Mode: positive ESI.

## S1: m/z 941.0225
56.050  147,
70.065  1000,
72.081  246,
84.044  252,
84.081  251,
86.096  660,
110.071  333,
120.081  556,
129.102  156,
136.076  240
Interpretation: By mass alone: 136.076 C8H10NO+, 129.102 C6H13N2O+, 120.081 C8H10N+, 110.071 C5H8N3+, 86.096 C5H12N+, 84.081 C5H10N+, 84.044 C4H6NO+, 72.081 C4H10N+, 70.065 C4H8N+, 56.050 C3H6N+. Possible markers: 136.076 (tyrosine immonium), 120.081 (phenylalanine immonium), 110.071 (histidine immonium). Elutes at 319 s.

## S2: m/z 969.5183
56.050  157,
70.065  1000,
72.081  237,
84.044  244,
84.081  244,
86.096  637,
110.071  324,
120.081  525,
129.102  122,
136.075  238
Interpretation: By mass alone: 136.075 C8H10NO+, 129.102 C6H13N2O+, 120.081 C8H10N+, 110.071 C5H8N3+, 86.096 C5H12N+, 84.081 C5H10N+, 84.044 C4H6NO+, 72.081 C4H10N+, 70.065 C4H8N+, 56.050 C3H6N+. Possible markers: 136.075 (tyrosine immonium), 120.081 (phenylalanine immonium), 110.071 (histidine immonium). Elutes at 318 s.

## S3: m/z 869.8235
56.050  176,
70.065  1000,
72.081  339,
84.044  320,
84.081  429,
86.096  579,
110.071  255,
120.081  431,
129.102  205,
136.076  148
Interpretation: By mass alone: 136.076 C8H10NO+, 120.081 C8H10N+, 110.071 C5H8N3+, 86.096 C5H12N+, 84.081 C5H10N+, 84.044 C4H6NO+, 72.081 C4H10N+, 70.065 C4H8N+, 56.050 C3H6N+. Possible markers: 120.081 (phenylalanine immonium), 110.071 (histidine immonium), 86.096 (leucine or isoleucine immonium). Elutes at 322 s.

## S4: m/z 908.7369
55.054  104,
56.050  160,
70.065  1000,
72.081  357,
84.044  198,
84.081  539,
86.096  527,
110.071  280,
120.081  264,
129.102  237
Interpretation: By mass alone: 129.102 C6H13N2O+, 120.081 C8H10N+, 110.071 C5H8N3+, 86.096 C5H12N+, 84.081 C5H10N+, 84.044 C4H6NO+, 72.081 C4H10N+, 70.065 C4H8N+, 56.050 C3H6N+, 55.054 C4H7+. Possible markers: 120.081 (phenylalanine immonium), 110.071 (histidine immonium), 86.096 (leucine or isoleucine immonium). Elutes at 310 s.

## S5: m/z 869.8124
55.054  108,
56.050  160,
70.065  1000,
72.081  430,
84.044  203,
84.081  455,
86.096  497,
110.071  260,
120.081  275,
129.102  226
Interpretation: By mass alone: 129.102 C6H13N2O+, 120.081 C8H10N+, 110.071 C5H8N3+, 86.096 C5H12N+, 84.081 C5H10N+, 84.044 C4H6NO+, 72.081 C4H10N+, 70.065 C4H8N+, 56.050 C3H6N+, 55.054 C4H7+. Possible markers: 120.081 (phenylalanine immonium), 110.071 (histidine immonium), 86.096 (leucine or isoleucine immonium). Elutes at 310 s.

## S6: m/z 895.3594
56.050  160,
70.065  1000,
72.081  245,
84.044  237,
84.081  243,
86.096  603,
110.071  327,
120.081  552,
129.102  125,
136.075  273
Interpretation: By mass alone: 136.075 C8H10NO+, 129.102 C6H13N2O+, 120.081 C8H10N+, 110.071 C5H8N3+, 86.096 C5H12N+, 84.081 C5H10N+, 84.044 C4H6NO+, 72.081 C4H10N+, 70.065 C4H8N+, 56.050 C3H6N+. Possible markers: 136.075 (tyrosine immonium), 120.081 (phenylalanine immonium), 110.071 (histidine immonium). Elutes at 320 s.

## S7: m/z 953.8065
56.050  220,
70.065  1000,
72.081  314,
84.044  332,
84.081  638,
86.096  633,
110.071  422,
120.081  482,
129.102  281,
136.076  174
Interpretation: By mass alone: 136.076 C8H10NO+, 120.081 C8H10N+, 110.071 C5H8N3+, 86.096 C5H12N+, 84.081 C5H10N+, 84.044 C4H6NO+, 72.081 C4H10N+, 70.065 C4H8N+, 56.050 C3H6N+. Possible markers: 136.076 (tyrosine immonium), 120.081 (phenylalanine immonium), 110.071 (histidine immonium). Elutes at 313 s.

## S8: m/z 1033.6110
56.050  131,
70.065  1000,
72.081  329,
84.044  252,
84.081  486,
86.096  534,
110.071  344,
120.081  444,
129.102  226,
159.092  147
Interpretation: By mass alone: 159.092 C10H11N2+, 129.102 C6H13N2O+, 120.081 C8H10N+, 86.096 C5H12N+, 84.081 C5H10N+, 84.044 C4H6NO+, 72.081 C4H10N+, 70.065 C4H8N+, 56.050 C3H6N+. Possible markers: 120.081 (phenylalanine immonium), 86.096 (leucine or isoleucine immonium), 84.081 (lysine or pipecolate immonium). Elutes at 321 s.

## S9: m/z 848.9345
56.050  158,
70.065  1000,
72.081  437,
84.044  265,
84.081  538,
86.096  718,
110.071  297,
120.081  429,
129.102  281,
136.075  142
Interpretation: By mass alone: 136.075 C8H10NO+, 129.102 C6H13N2O+, 120.081 C8H10N+, 110.071 C5H8N3+, 86.096 C5H12N+, 84.081 C5H10N+, 84.044 C4H6NO+, 72.081 C4H10N+, 70.065 C4H8N+, 56.050 C3H6N+. Possible markers: 120.081 (phenylalanine immonium), 110.071 (histidine immonium), 86.096 (leucine or isoleucine immonium). Elutes at 316 s.

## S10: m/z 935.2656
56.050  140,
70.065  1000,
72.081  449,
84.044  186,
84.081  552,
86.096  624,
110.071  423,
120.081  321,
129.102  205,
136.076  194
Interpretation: By mass alone: 136.076 C8H10NO+, 129.102 C6H13N2O+, 120.081 C8H10N+, 110.071 C5H8N3+, 86.096 C5H12N+, 84.081 C5H10N+, 84.044 C4H6NO+, 72.081 C4H10N+, 70.065 C4H8N+, 56.050 C3H6N+. Possible markers: 136.076 (tyrosine immonium), 120.081 (phenylalanine immonium), 110.071 (histidine immonium). Elutes at 323 s.

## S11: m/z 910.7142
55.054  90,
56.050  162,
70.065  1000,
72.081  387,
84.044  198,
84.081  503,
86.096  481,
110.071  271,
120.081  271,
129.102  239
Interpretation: By mass alone: 129.102 C6H13N2O+, 120.081 C8H10N+, 110.071 C5H8N3+, 86.096 C5H12N+, 84.081 C5H10N+, 84.044 C4H6NO+, 72.081 C4H10N+, 70.065 C4H8N+, 56.050 C3H6N+, 55.054 C4H7+. Possible markers: 120.081 (phenylalanine immonium), 110.071 (histidine immonium), 86.096 (leucine or isoleucine immonium). Elutes at 312 s.

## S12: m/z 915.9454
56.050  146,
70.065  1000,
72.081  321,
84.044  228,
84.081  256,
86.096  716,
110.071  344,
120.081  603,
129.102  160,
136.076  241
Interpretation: By mass alone: 136.076 C8H10NO+, 129.102 C6H13N2O+, 120.081 C8H10N+, 110.071 C5H8N3+, 86.096 C5H12N+, 84.081 C5H10N+, 84.044 C4H6NO+, 72.081 C4H10N+, 70.065 C4H8N+, 56.050 C3H6N+. Possible markers: 136.076 (tyrosine immonium), 120.081 (phenylalanine immonium), 110.071 (histidine immonium). Elutes at 320 s.

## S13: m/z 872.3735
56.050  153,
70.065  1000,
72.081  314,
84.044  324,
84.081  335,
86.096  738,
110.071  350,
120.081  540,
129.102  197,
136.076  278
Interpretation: By mass alone: 136.076 C8H10NO+, 129.102 C6H13N2O+, 120.081 C8H10N+, 110.071 C5H8N3+, 86.096 C5H12N+, 84.081 C5H10N+, 84.044 C4H6NO+, 72.081 C4H10N+, 70.065 C4H8N+, 56.050 C3H6N+. Possible markers: 136.076 (tyrosine immonium), 120.081 (phenylalanine immonium), 110.071 (histidine immonium). Elutes at 320 s.

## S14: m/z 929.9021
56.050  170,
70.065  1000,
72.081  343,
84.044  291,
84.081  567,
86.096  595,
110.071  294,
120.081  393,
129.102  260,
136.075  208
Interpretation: By mass alone: 136.075 C8H10NO+, 120.081 C8H10N+, 110.071 C5H8N3+, 86.096 C5H12N+, 84.081 C5H10N+, 84.044 C4H6NO+, 72.081 C4H10N+, 70.065 C4H8N+, 56.050 C3H6N+. Possible markers: 136.075 (tyrosine immonium), 120.081 (phenylalanine immonium), 110.071 (histidine immonium). Elutes at 313 s.

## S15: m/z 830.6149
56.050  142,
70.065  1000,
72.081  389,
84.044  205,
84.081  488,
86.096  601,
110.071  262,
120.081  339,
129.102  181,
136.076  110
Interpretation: By mass alone: 136.076 C8H10NO+, 129.102 C6H13N2O+, 120.081 C8H10N+, 110.071 C5H8N3+, 86.096 C5H12N+, 84.081 C5H10N+, 84.044 C4H6NO+, 72.081 C4H10N+, 70.065 C4H8N+, 56.050 C3H6N+. Possible markers: 120.081 (phenylalanine immonium), 110.071 (histidine immonium), 86.096 (leucine or isoleucine immonium). Elutes at 316 s.

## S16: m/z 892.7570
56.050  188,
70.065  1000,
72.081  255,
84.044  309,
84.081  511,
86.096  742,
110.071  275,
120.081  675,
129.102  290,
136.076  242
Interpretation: By mass alone: 136.076 C8H10NO+, 129.102 C6H13N2O+, 120.081 C8H10N+, 110.071 C5H8N3+, 86.096 C5H12N+, 84.081 C5H10N+, 84.044 C4H6NO+, 72.081 C4H10N+, 70.065 C4H8N+, 56.050 C3H6N+. Possible markers: 136.076 (tyrosine immonium), 120.081 (phenylalanine immonium), 110.071 (histidine immonium). Elutes at 318 s.

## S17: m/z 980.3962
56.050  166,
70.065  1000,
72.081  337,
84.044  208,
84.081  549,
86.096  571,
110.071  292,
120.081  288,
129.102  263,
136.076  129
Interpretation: By mass alone: 136.076 C8H10NO+, 129.102 C6H13N2O+, 120.081 C8H10N+, 110.071 C5H8N3+, 86.096 C5H12N+, 84.081 C5H10N+, 84.044 C4H6NO+, 72.081 C4H10N+, 70.065 C4H8N+, 56.050 C3H6N+. Possible markers: 120.081 (phenylalanine immonium), 110.071 (histidine immonium), 86.096 (leucine or isoleucine immonium). Elutes at 314 s.

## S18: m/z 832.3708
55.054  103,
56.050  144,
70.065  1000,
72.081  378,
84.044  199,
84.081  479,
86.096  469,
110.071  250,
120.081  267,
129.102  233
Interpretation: By mass alone: 129.102 C6H13N2O+, 120.081 C8H10N+, 110.071 C5H8N3+, 86.096 C5H12N+, 84.081 C5H10N+, 84.044 C4H6NO+, 72.081 C4H10N+, 70.065 C4H8N+, 56.050 C3H6N+, 55.054 C4H7+. Possible markers: 120.081 (phenylalanine immonium), 110.071 (histidine immonium), 86.096 (leucine or isoleucine immonium). Elutes at 312 s.

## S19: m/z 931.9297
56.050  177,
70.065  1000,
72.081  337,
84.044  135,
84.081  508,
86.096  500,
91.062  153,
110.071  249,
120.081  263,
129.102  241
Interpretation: By mass alone: 129.102 C6H13N2O+, 120.081 C8H10N+, 110.071 C5H8N3+, 86.096 C5H12N+, 84.081 C5H10N+, 84.044 C4H6NO+, 72.081 C4H10N+, 70.065 C4H8N+, 56.050 C3H6N+. Possible markers: 120.081 (phenylalanine immonium), 110.071 (histidine immonium), 86.096 (leucine or isoleucine immonium). Elutes at 322 s.

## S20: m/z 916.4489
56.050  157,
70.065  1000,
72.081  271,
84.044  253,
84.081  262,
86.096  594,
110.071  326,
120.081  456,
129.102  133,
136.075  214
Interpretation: By mass alone: 129.102 C6H13N2O+, 120.081 C8H10N+, 110.071 C5H8N3+, 86.096 C5H12N+, 84.081 C5H10N+, 84.044 C4H6NO+, 72.081 C4H10N+, 70.065 C4H8N+, 56.050 C3H6N+. Possible markers: 120.081 (phenylalanine immonium), 110.071 (histidine immonium), 86.096 (leucine or isoleucine immonium). Elutes at 322 s.

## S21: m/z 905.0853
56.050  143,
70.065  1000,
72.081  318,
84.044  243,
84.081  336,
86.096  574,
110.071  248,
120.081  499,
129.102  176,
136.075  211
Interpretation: By mass alone: 136.075 C8H10NO+, 129.102 C6H13N2O+, 120.081 C8H10N+, 110.071 C5H8N3+, 86.096 C5H12N+, 84.081 C5H10N+, 84.044 C4H6NO+, 72.081 C4H10N+, 70.065 C4H8N+, 56.050 C3H6N+. Possible markers: 136.075 (tyrosine immonium), 120.081 (phenylalanine immonium), 110.071 (histidine immonium). Elutes at 318 s.

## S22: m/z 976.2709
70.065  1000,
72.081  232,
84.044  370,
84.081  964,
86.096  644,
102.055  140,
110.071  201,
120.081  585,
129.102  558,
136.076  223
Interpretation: By mass alone: 136.076 C8H10NO+, 129.102 C6H13N2O+, 120.081 C8H10N+, 110.071 C5H8N3+, 102.055 C4H8NO2+, 86.096 C5H12N+, 84.081 C5H10N+, 84.044 C4H6NO+, 72.081 C4H10N+, 70.065 C4H8N+. Possible markers: 136.076 (tyrosine immonium), 120.081 (phenylalanine immonium), 110.071 (histidine immonium). Elutes at 318 s.

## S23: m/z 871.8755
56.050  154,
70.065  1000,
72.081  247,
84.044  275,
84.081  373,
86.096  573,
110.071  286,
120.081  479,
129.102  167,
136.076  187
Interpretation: By mass alone: 136.076 C8H10NO+, 129.102 C6H13N2O+, 120.081 C8H10N+, 110.071 C5H8N3+, 86.096 C5H12N+, 84.081 C5H10N+, 84.044 C4H6NO+, 72.081 C4H10N+, 70.065 C4H8N+, 56.050 C3H6N+. Possible markers: 136.076 (tyrosine immonium), 120.081 (phenylalanine immonium), 110.071 (histidine immonium). Elutes at 316 s.

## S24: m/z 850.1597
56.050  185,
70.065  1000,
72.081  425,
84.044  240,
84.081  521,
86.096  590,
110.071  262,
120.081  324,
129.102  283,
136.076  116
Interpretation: By mass alone: 136.076 C8H10NO+, 129.102 C6H13N2O+, 120.081 C8H10N+, 110.071 C5H8N3+, 86.096 C5H12N+, 84.081 C5H10N+, 84.044 C4H6NO+, 72.081 C4H10N+, 70.065 C4H8N+, 56.050 C3H6N+. Possible markers: 120.081 (phenylalanine immonium), 110.071 (histidine immonium), 86.096 (leucine or isoleucine immonium). Elutes at 314 s.

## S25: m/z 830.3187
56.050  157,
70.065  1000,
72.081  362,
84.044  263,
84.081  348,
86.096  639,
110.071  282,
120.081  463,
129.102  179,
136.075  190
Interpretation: By mass alone: 136.075 C8H10NO+, 129.102 C6H13N2O+, 120.081 C8H10N+, 86.096 C5H12N+, 84.081 C5H10N+, 84.044 C4H6NO+, 72.081 C4H10N+, 70.065 C4H8N+, 56.050 C3H6N+. Possible markers: 136.075 (tyrosine immonium), 120.081 (phenylalanine immonium), 86.096 (leucine or isoleucine immonium). Elutes at 319 s.

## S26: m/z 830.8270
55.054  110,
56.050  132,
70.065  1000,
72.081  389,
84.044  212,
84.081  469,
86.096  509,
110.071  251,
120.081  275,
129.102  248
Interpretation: By mass alone: 129.102 C6H13N2O+, 120.081 C8H10N+, 110.071 C5H8N3+, 86.096 C5H12N+, 84.081 C5H10N+, 84.044 C4H6NO+, 72.081 C4H10N+, 70.065 C4H8N+, 56.050 C3H6N+, 55.054 C4H7+. Possible markers: 120.081 (phenylalanine immonium), 110.071 (histidine immonium), 86.096 (leucine or isoleucine immonium). Elutes at 312 s.

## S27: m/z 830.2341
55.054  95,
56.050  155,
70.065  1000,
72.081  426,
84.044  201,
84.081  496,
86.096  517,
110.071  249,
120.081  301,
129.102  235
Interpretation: By mass alone: 129.102 C6H13N2O+, 120.081 C8H10N+, 110.071 C5H8N3+, 86.096 C5H12N+, 84.081 C5H10N+, 84.044 C4H6NO+, 72.081 C4H10N+, 70.065 C4H8N+, 56.050 C3H6N+, 55.054 C4H7+. Possible markers: 120.081 (phenylalanine immonium), 110.071 (histidine immonium), 86.096 (leucine or isoleucine immonium). Elutes at 311 s.

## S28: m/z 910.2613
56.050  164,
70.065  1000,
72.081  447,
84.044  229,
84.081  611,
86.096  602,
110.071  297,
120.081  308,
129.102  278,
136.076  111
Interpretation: By mass alone: 136.076 C8H10NO+, 129.102 C6H13N2O+, 120.081 C8H10N+, 110.071 C5H8N3+, 86.096 C5H12N+, 84.081 C5H10N+, 84.044 C4H6NO+, 72.081 C4H10N+, 70.065 C4H8N+, 56.050 C3H6N+. Possible markers: 120.081 (phenylalanine immonium), 110.071 (histidine immonium), 86.096 (leucine or isoleucine immonium). Elutes at 315 s.

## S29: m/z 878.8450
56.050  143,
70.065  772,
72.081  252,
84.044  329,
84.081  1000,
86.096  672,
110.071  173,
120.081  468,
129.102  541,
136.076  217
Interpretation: By mass alone: 136.076 C8H10NO+, 129.102 C6H13N2O+, 120.081 C8H10N+, 110.071 C5H8N3+, 86.096 C5H12N+, 84.081 C5H10N+, 84.044 C4H6NO+, 72.081 C4H10N+, 70.065 C4H8N+, 56.050 C3H6N+. Possible markers: 136.076 (tyrosine immonium), 120.081 (phenylalanine immonium), 110.071 (histidine immonium). Elutes at 316 s.

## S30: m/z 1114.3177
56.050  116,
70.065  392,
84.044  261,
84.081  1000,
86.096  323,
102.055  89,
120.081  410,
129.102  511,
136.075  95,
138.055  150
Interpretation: By mass alone: 138.055 C7H8NO2+, 136.075 C8H10NO+, 129.102 C6H13N2O+, 120.081 C8H10N+, 102.055 C4H8NO2+, 86.096 C5H12N+, 84.081 C5H10N+, 84.044 C4H6NO+, 70.065 C4H8N+, 56.050 C3H6N+. Possible markers: 120.081 (phenylalanine immonium), 86.096 (leucine or isoleucine immonium), 84.081 (lysine or pipecolate immonium). Elutes at 322 s.

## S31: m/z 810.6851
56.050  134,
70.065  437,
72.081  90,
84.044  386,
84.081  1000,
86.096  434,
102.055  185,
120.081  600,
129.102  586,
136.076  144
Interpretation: By mass alone: 136.076 C8H10NO+, 129.102 C6H13N2O+, 120.081 C8H10N+, 102.055 C4H8NO2+, 86.096 C5H12N+, 84.081 C5H10N+, 84.044 C4H6NO+, 72.081 C4H10N+, 70.065 C4H8N+, 56.050 C3H6N+. Possible markers: 120.081 (phenylalanine immonium), 86.096 (leucine or isoleucine immonium), 84.081 (lysine or pipecolate immonium). Elutes at 315 s.

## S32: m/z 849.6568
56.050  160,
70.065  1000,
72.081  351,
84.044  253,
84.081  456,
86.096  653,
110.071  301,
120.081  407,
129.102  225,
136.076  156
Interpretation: By mass alone: 136.076 C8H10NO+, 129.102 C6H13N2O+, 120.081 C8H10N+, 110.071 C5H8N3+, 86.096 C5H12N+, 84.081 C5H10N+, 84.044 C4H6NO+, 72.081 C4H10N+, 70.065 C4H8N+, 56.050 C3H6N+. Possible markers: 136.076 (tyrosine immonium), 120.081 (phenylalanine immonium), 110.071 (histidine immonium). Elutes at 316 s.

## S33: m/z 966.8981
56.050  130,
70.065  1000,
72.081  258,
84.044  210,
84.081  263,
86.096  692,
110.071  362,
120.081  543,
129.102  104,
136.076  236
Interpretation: By mass alone: 136.076 C8H10NO+, 129.102 C6H13N2O+, 120.081 C8H10N+, 110.071 C5H8N3+, 86.096 C5H12N+, 84.081 C5H10N+, 84.044 C4H6NO+, 72.081 C4H10N+, 70.065 C4H8N+, 56.050 C3H6N+. Possible markers: 136.076 (tyrosine immonium), 120.081 (phenylalanine immonium), 110.071 (histidine immonium). Elutes at 319 s.

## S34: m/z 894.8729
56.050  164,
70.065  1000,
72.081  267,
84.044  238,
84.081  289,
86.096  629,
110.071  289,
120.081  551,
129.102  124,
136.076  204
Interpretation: By mass alone: 136.076 C8H10NO+, 129.102 C6H13N2O+, 120.081 C8H10N+, 110.071 C5H8N3+, 86.096 C5H12N+, 84.081 C5H10N+, 84.044 C4H6NO+, 72.081 C4H10N+, 70.065 C4H8N+, 56.050 C3H6N+. Possible markers: 136.076 (tyrosine immonium), 120.081 (phenylalanine immonium), 110.071 (histidine immonium). Elutes at 319 s.

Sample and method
Source: Mus musculus
MS platform: Q Exactive
Preparation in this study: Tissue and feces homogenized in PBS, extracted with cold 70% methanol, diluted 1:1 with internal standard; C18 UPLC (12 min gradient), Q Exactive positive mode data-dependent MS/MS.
Sample: genotype: wild type; extract: 70% methanol; material: kidney
Title: BAAT knockout mouse metabolome
